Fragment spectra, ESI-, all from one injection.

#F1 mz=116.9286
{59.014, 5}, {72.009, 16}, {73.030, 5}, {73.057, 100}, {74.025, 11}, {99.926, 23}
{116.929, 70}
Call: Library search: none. No confident formula. The spectrum may be mixed. Retention 6.7 min. Collision energy 77.

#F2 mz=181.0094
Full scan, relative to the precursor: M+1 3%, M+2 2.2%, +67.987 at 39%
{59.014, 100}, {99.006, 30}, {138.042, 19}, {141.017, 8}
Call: Probably not a sample metabolite as such: salt cluster ion, C4H7O5Na2-. Estimated probability 0.97. Retention 6.7 min. Collision energy 77.

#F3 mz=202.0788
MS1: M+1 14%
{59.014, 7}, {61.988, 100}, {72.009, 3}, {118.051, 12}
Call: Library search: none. No confident formula. Retention 6.7 min. Collision energy 77.

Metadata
Species: Mus musculus
Mass spectrometer: Thermo orbitrap exploris 240
Material: differentiated brown adipocytes
Genotype: MBC knockout
Treatment: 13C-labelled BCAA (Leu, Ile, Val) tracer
Time: 6 h
This injection: Cell; chromatography: HILIC; ACQUITY UPLC BEH Amide (100 × 2.1mm, 1.7um)
Dataset: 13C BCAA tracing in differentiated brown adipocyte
